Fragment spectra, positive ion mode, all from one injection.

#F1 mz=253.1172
58.0658:34 [C3H8N+ loss of C9H9NO4] | 62.0341:21 | 70.0655:229 [C4H8N+ loss of C8H9NO4] | 72.0809:24 [C4H10N+ loss of C8H7NO4] | 78.0699:22 | 84.0809:35 [C5H10N+ loss of C7H7NO4] | 87.0442:27 [C4H7O2+ loss of C8H10N2O2] | 101.0598:44 [C5H9O2+ loss of C7H8N2O2] | 110.8487:23 | 118.0646:25 [C8H8N+ loss of C4H9NO4] | 120.0803:28 [C8H10N+ loss of C4H7NO4] | 137.0462:35 [C7H7NO2+•] | 152.0716:23 [C8H10NO2+ loss of C4H7NO2] | 153.1018:35 [C8H13N2O+ loss of C4H4O3] | 162.0911:27 [C10H12NO+ loss of C2H5NO3] | 165.0996:97 | 166.0852:49 | 167.0811:31 [C8H11N2O2+ loss of C4H6O2] | 172.9526:35 | 193.0971:29 [C10H13N2O2+ loss of C2H4O2] | 207.1126:35 [C11H15N2O2+ loss of CH2O2] | 208.0597:24 [C10H10NO4+ loss of C2H7N] | 235.1085:43 [C12H15N2O3+ loss of H2O] | 235.1425:29 | 253.1175:999 [precursor]
Identity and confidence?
Ion formula probably C12H17N2O4+. (p = 0.69). RT 0.5 min.

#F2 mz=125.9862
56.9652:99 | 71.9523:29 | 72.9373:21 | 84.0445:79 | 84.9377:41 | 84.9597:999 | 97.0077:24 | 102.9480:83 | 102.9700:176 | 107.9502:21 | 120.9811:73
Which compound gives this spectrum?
Reads as calcium adduct ion (CaC3H4NO2+). (p = 0.65). RT 0.7 min.

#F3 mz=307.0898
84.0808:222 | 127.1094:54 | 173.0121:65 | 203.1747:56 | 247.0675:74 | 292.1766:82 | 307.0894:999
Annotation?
Ion formula probably C12H16N2NaO6+. A better scan would help confirm this. RT 0.5 min.

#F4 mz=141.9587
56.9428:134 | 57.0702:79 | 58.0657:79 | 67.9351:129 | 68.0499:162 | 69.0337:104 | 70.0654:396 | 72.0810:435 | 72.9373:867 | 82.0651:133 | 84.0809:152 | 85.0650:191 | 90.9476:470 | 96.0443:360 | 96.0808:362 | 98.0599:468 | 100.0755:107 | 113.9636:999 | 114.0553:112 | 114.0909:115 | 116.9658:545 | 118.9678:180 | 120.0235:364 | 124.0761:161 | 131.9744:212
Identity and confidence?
Reads as iron adduct ion (FeC3H4NO2+). (p = 0.90). RT 0.5 min.

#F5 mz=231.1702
57.0892:57 | 84.9599:145 | 86.0965:999 [C5H12N+ loss of C6H11NO3] | 86.9081:71 | 114.0658:66 | 210.9190:89 | 217.8362:89
What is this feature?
Ion C11H23N2O3+, likely [M+H]+ of C11H22N2O3; structure open. Likely class: Carboxylic acids and derivatives. A better scan would help confirm this. (p = 0.83). RT 0.6 min.
Candidates for C11H22N2O3 [M+H]+, with the chance of each: Leucylvaline, CC(C)CC(N)C(=O)NC(C(=O)O)C(C)C (0.20) | something else (0.80)

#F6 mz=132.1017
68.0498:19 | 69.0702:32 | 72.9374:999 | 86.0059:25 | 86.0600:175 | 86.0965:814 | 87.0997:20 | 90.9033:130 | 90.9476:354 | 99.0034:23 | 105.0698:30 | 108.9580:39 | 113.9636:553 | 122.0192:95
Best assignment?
Ion C6H14NO2+, likely [M+H]+ of C6H13NO2; structure open. Some main peaks are unassigned, so the spectrum may be mixed. RT 0.6 min.

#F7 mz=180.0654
86.0606:50 | 105.0700:53 [C8H9+ loss of CHNO3] | 108.0443:200 [C6H6NO+ loss of C3H4O2] | 124.0395:53 [C6H6NO2+ loss of C3H4O] | 134.0600:120 [C8H8NO+ loss of CH2O2] | 134.0963:279 | 137.0606:51 [C8H9O2+ loss of HNCO] | 138.0549:76 [C7H8NO2+ loss of C2H2O] | 152.0702:122 [C8H10NO2+ loss of CO] | 162.0546:200 [C9H8NO2+ loss of H2O] | 180.0653:999 [precursor]
Which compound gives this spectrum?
Ion C9H10NO3+, likely [M+H]+ of C9H9NO3; structure open. (p = 0.78). RT 0.6 min.
Candidates for C9H9NO3 [M+H]+, with the chance of each: Adrenochrome, CN1CC(O)C2=CC(=O)C(=O)C=C21 (0.35) | N-(3,4-dihydroxyphenyl)prop-2-enamide, C=CC(=O)Nc1ccc(O)c(O)c1 (0.15) | N-(4-hydroxyphenyl)-2-oxopropanamide, CC(=O)C(=O)Nc1ccc(O)cc1 (0.09) | N-(4-methoxyphenyl)-2-oxoacetamide, COc1ccc(NC(=O)C=O)cc1 (0.03) | something else (0.38)

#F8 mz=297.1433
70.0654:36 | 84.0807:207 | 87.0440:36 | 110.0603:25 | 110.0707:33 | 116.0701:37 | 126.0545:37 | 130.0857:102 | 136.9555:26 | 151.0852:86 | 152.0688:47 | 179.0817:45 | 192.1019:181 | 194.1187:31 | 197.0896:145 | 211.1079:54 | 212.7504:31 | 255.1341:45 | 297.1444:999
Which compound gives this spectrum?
Reads as calcium adduct ion (CaC8H25N4O5+). (p = 0.52). RT 0.5 min.

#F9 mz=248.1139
84.9599:34 | 86.0966:54 | 218.1052:34 | 230.1037:148 [C11H12N5O+ loss of H2O] | 248.1137:999 [precursor]
Identity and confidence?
Ion formula probably C11H14N5O2+. (p = 0.55). RT 0.7 min.
Candidates, with the chance of each: CC(CO)C1=CN1c1nc2[nH]cnc2c(=O)n1C as [M+H]+ (in silico) (0.06) | Galidesivir, N=c1[nH]cnc2c(C3NC(CO)C(O)C3O)c[nH]c12 as [M+H-H2O]+ (0.05) | something else (0.89)

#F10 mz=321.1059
84.0807:71 [C5H10N+] | 110.0707:68 | 221.0932:64 | 222.7556:71 | 259.0494:77 | 261.0843:891 [C11H14N2NaO4+ loss of C2H4O2] | 295.0041:80 | 303.1288:82 | 315.3440:77 | 321.1063:999 [precursor]
Which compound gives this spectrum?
Ion formula probably C13H18N2NaO6+. A better scan would help confirm this. (p = 0.75). RT 0.6 min.

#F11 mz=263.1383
55.0548:43 [C4H7+] | 84.0809:30 [C5H10N+ loss of C9H9NO3] | 93.9752:29 | 101.0597:106 [C5H9O2+ loss of C9H10N2O] | 114.0662:116 | 163.0868:217 [C9H11N2O+ loss of C5H8O2] | 246.0752:41 | 263.1392:999 [precursor]
Identity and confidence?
Ion formula probably C14H19N2O3+. This ion alone may not settle the call. (p = 0.81). RT 0.6 min.

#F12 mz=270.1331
55.0548:19 [C4H7+] | 61.9424:19 | 77.9334:19 | 85.0648:126 [C5H9O+ loss of C8H11NO4] | 140.0706:362 [C7H10NO2+ loss of C6H10O3] | 183.1496:48 | 211.1435:195 | 224.1276:298 [C12H18NO3+ loss of CH2O2] | 270.1324:999 [precursor]
Which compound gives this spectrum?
Ion formula probably C13H20NO5+. (p = 0.82). RT 0.7 min.

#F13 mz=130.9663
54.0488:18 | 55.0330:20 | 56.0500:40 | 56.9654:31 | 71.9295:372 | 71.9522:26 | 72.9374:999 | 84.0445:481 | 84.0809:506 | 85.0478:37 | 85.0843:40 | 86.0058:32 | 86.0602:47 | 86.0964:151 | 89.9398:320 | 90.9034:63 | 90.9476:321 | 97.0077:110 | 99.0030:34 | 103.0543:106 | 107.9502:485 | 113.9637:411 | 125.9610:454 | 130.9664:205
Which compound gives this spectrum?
Reads as inorganic or metal-containing ion. (p = 0.80). RT 0.6 min.

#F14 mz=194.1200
58.0656:202 [C3H8N+ loss of C8H8O2] | 65.9487:8 | 84.0804:9 | 107.0492:17 | 108.0431:9 | 135.0439:598 [C8H7O2+ loss of C3H9N] | 150.0551:58 [C8H8NO2+ loss of C3H8] | 151.0864:12 | 166.0855:11 | 170.9137:73 | 176.0700:21 | 188.9244:149 | 194.1174:999 [precursor]
What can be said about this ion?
Ion C11H16NO2+, likely [M+H]+ of C11H15NO2; structure open. (p = 0.89). RT 0.6 min.
Candidates for C11H15NO2 [M+H]+, with the chance of each: Butyl 4-aminobenzoate, CCCCOC(=O)c1ccc(N)cc1 (0.30) | pentyl pyridine-4-carboxylate, CCCCCOC(=O)c1ccncc1 (0.07) | something else (0.63)

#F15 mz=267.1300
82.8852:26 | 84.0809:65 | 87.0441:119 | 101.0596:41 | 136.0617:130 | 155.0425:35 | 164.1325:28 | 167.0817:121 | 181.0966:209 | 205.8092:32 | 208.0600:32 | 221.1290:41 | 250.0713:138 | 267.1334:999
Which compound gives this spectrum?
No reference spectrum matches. No formula scored well. By mass alone: 136.0617 C5H6N5+, 101.0596 C5H9O2+, 87.0441 C4H7O2+, 84.0809 C5H10N+. Often a marker: 136.0617 (protonated adenine), 84.0809 (lysine or pipecolate immonium); isomers are possible. RT 0.6 min.

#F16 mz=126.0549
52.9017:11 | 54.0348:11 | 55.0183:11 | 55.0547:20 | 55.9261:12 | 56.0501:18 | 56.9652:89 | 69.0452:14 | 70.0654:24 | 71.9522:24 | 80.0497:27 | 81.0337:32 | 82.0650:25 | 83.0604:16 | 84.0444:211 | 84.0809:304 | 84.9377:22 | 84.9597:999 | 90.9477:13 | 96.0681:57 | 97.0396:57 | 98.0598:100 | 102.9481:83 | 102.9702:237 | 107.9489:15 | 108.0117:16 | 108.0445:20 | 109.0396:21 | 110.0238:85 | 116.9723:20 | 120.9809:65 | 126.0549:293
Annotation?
Composition C6H8NO2+; not identified further. A better scan would help confirm this. Some main peaks are unassigned, so the spectrum may be mixed. RT 0.5 min.

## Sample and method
Organism: Mus musculus
Acquired on: Q Exactive
Sample metadata: latitude and longitude as deposited: 40.10 N, 107.25 W; method: C18 reverse phase, positive mode, Q Exactive; social defeat: SD; strain: C57BL/6N; treatment: heat-killed Mycobacterium vaccae immunization (vs vehicle); material: feces; time: day -1; setting: chronic disruption of rhythms
Title: ONR Primary - Stool
Keywords: GNPS, stool, sleep, metabolomics
MassIVE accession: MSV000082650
